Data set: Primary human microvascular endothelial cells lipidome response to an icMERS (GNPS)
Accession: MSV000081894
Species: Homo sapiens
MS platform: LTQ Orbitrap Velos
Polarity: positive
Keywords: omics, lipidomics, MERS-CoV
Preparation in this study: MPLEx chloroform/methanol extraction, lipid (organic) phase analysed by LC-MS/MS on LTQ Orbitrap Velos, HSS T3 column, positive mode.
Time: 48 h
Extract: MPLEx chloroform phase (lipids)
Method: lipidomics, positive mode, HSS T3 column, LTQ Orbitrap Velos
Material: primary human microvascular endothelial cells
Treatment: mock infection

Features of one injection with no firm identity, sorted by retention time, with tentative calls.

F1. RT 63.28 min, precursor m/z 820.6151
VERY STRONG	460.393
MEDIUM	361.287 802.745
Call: Best ion formula, uncertain: C48H87NO7P+. A better scan would help confirm this.

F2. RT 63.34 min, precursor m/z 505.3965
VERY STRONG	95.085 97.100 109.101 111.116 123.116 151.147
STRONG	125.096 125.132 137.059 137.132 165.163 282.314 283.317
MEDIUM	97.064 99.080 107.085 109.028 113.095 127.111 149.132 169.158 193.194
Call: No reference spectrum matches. Candidate ion formulas, none certain: C30H53N2O4+, score 0.55. If right, neutral C30H52N2O4, [M+H]+. Assuming C30H53N2O4+: main product ions: 282.314 C19H40N+, 193.194 C14H25+, 169.158 C11H21O+, 165.163 C12H21+, 151.147 C11H19+, 149.132 C11H17+, 137.132 C10H17+, 137.059 C8H9O2+, 127.111 C8H15O+, 125.132 C9H17+, 125.096 C8H13O+, 123.116 C9H15+, 113.095 C7H13O+, 111.116 C8H15+, 109.101 C8H13+, 109.028 C6H5O2+, 107.085 C8H11+, 99.080 C6H11O+, 97.100 C7H13+, 97.064 C6H9O+, 95.085 C7H11+.

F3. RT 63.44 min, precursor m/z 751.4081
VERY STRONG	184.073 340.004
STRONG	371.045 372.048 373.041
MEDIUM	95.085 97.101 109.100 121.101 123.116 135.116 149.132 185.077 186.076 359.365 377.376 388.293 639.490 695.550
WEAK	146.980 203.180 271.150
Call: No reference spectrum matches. Formula: undetermined. Small ions: 149.132 C11H17+, 135.116 C10H15+, 123.116 C9H15+, 121.101 C9H13+, 109.100 C8H13+, 97.101 C7H13+, 95.085 C7H11+.

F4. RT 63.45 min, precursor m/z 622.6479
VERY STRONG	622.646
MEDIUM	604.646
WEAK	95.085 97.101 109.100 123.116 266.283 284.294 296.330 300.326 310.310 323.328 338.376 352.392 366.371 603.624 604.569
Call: Best ion formula, uncertain: C41H84NO2+. A better scan would help confirm this.

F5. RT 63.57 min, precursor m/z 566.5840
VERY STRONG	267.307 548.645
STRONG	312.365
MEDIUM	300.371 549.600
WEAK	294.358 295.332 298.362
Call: Best ion formula, uncertain: C37H76NO2+.

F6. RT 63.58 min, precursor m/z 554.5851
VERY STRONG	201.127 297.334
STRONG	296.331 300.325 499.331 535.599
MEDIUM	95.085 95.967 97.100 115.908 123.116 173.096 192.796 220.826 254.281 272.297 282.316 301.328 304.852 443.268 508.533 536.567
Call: Best ion formula, uncertain: C36H76NO2+. A better scan would help confirm this.

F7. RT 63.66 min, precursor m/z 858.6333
VERY STRONG	474.360
MEDIUM	385.273 [C25H37O3+] 840.666
Call: Ion formula C51H89NO7P+; adduct and structure open. A better scan would help confirm this. Confidence 0.96.

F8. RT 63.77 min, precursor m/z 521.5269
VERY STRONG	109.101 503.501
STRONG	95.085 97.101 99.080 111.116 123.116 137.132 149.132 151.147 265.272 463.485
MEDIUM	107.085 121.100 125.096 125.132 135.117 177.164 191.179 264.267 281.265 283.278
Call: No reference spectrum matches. Formula: undetermined. Small ions: 151.147 C11H19+, 149.132 C11H17+, 137.132 C10H17+, 135.117 C10H15+, 125.132 C9H17+, 125.096 C8H13O+, 123.116 C9H15+, 121.100 C9H13+, 111.116 C8H15+, 109.101 C8H13+, 107.085 C8H11+, 97.101 C7H13+, 95.085 C7H11+.

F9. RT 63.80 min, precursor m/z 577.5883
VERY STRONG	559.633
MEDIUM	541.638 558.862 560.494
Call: Best ion formula, uncertain: C39H77O2+. A better scan would help confirm this.

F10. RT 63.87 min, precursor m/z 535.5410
VERY STRONG	535.546 [C36H71O2+ precursor]
STRONG	95.085 [C7H11+] 97.101 [C7H13+] 109.101 [C8H13+] 111.116 [C8H15+] 123.116 [C9H15+] 137.132 [C10H17+]
MEDIUM	99.080 [C6H11O+] 121.101 [C9H13+] 125.095 [C8H13O+] 125.132 [C9H17+] 135.116 [C10H15+] 139.111 [C9H15O+] 149.132 [C11H17+] 151.147 [C11H19+] 153.125 163.148 [C12H19+] 165.164 [C12H21+] 177.163 [C13H21+] 368.350 477.501 [C33H65O+ (loss of C3H6O)] 517.539
Call: Best ion formula, uncertain: C36H71O2+. A better scan would help confirm this. Confidence 0.78.

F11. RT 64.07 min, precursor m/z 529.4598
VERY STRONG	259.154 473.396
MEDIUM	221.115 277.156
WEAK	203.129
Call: Ion formula C35H61O3+; adduct and structure open. A better scan would help confirm this. Some main peaks are unassigned, so the spectrum may be mixed.

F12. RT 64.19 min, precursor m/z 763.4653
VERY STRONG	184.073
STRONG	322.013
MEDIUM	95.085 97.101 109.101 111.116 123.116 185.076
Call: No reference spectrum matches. Formula: undetermined. Small ions: 123.116 C9H15+, 111.116 C8H15+, 109.101 C8H13+, 97.101 C7H13+, 95.085 C7H11+.

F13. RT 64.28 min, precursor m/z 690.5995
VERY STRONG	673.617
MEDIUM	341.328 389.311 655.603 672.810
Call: Best ion formula, uncertain: C43H80NO5+. Some main peaks are unassigned, so the spectrum may be mixed.

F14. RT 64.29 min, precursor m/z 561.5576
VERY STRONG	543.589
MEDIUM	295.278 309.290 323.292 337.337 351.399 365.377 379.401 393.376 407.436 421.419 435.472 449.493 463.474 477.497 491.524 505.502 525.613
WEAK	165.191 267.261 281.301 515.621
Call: Best ion formula, uncertain: C38H73O2+. A better scan would help confirm this. Some main peaks are unassigned, so the spectrum may be mixed.

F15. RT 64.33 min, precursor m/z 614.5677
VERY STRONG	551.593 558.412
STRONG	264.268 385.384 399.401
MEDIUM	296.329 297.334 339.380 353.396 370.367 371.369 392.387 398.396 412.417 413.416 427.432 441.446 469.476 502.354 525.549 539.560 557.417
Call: Best ion formula, uncertain: C37H76NO5+. A better scan would help confirm this.

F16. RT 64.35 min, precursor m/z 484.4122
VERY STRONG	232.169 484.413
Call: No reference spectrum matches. Candidate ion formulas, none certain: C32H54NO2+, score 0.89. If right, neutral C32H53NO2, [M+H]+.

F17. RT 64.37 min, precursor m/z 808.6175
VERY STRONG	448.351 [C24H51NO4P+]
MEDIUM	361.272 [C23H37O3+] 790.622
Call: Ion formula C47H87NO7P+; adduct and structure open. A better scan would help confirm this. Confidence 0.96.

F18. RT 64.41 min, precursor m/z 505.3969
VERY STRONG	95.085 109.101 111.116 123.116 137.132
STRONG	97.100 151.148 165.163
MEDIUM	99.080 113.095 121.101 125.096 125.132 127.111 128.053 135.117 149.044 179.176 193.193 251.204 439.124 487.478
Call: Reads as siloxane background ion. A better scan would help confirm this. Confidence 0.93.

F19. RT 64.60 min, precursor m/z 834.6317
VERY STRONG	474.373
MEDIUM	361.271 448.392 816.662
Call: Ion formula C49H89NO7P+; adduct and structure open. A better scan would help confirm this.

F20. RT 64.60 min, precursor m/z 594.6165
VERY STRONG	594.616 [C39H80NO2+ precursor]
STRONG	267.267 [C18H35O+] 295.299 [C20H39O+]
MEDIUM	239.236 [C16H31O+] 323.330 [C22H43O+] 576.607 [C39H78NO+ (loss of H2O)]
WEAK	300.325 [C19H42NO+] 310.309 [C20H40NO+] 565.609
Call: Best ion formula, uncertain: C39H80NO2+. A better scan would help confirm this. Confidence 0.75.

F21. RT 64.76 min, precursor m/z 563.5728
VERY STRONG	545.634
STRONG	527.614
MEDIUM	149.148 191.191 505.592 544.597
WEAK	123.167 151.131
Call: Ion formula C38H75O2+; adduct and structure open. A better scan would help confirm this.

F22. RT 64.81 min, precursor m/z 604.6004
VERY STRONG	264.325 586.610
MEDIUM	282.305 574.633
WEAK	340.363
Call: Ion formula C40H78NO2+; adduct and structure open. A better scan would help confirm this. Some main peaks are unassigned, so the spectrum may be mixed.
